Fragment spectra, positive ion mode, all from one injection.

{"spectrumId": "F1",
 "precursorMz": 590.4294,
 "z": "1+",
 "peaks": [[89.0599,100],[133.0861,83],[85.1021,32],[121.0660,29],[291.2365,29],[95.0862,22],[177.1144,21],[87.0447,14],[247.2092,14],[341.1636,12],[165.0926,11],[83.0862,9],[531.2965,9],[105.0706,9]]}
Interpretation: Best ion formula, uncertain: C31H60NO9+. (p = 0.58). It comes off at 5.4 min.
Annotated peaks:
83.0862 C6H11+
85.1021 C6H13+
87.0447 C4H7O2+
95.0862 C7H11+
105.0706 C8H9+

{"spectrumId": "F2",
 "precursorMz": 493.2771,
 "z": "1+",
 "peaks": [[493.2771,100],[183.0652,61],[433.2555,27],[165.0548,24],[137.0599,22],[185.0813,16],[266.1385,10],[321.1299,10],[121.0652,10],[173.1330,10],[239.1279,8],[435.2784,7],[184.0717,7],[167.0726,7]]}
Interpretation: Best ion formula, uncertain: C25H42NaO8+. (p = 0.63). It comes off at 5.6 min.
Annotated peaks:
121.0652 C8H9O+
137.0599 C8H9O2+
165.0548 C9H9O3+
173.1330 C13H17+
183.0652 C9H11O4+
185.0813 C9H13O4+
239.1279 C13H19O4+
321.1299 C15H22NaO6+
433.2555 C23H38NaO6+ loss of C2H4O2
493.2771 precursor

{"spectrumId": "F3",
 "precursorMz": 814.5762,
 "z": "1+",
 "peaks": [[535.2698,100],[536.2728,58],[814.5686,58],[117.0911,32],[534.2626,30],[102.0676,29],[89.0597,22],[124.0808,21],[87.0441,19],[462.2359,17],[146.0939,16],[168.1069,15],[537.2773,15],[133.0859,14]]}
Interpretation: Fragments with one fitting formula: 89.0597 C4H9O2+, 87.0441 C4H7O2+. Often a marker: 89.0597 (polyethylene glycol unit); isomers are possible. Formula: undetermined. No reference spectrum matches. It comes off at 6.3 min.

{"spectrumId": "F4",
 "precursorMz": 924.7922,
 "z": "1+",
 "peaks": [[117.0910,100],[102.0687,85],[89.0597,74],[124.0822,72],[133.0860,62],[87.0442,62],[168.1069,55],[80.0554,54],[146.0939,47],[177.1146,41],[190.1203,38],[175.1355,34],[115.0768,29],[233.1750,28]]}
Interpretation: Fragments with one fitting formula: 89.0597 C4H9O2+, 87.0442 C4H7O2+. Often a marker: 89.0597 (polyethylene glycol unit); isomers are possible. Formula: undetermined. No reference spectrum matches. It comes off at 6.5 min.

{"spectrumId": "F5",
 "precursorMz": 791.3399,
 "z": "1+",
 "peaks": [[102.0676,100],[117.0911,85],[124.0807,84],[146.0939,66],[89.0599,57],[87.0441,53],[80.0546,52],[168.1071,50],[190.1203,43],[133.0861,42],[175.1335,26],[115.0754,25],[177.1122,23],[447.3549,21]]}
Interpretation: Fragments with one fitting formula: 89.0599 C4H9O2+, 87.0441 C4H7O2+. Often a marker: 89.0599 (polyethylene glycol unit); isomers are possible. Formula: undetermined. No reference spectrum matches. It comes off at 6.7 min.

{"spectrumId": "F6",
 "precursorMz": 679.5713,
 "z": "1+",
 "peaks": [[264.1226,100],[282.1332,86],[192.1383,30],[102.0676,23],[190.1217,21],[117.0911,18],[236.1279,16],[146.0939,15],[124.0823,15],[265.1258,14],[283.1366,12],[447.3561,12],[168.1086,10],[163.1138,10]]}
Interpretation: Formula: undetermined. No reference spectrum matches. It comes off at 6.8 min.

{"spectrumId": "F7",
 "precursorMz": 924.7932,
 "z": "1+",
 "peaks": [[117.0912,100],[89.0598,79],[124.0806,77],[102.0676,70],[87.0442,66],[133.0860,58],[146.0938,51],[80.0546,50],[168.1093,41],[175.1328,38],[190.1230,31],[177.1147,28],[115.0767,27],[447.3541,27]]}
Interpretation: Fragments with one fitting formula: 89.0598 C4H9O2+, 87.0442 C4H7O2+. Often a marker: 89.0598 (polyethylene glycol unit); isomers are possible. Formula: undetermined. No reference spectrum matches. It comes off at 7.0 min.

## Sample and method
Organism: Zea mays
Instrument: Q-Exactive
Preparation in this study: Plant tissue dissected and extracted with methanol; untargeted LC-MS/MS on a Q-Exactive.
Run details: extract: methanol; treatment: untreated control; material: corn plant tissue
Project: Corn-Bacillus Interaction V
Accession: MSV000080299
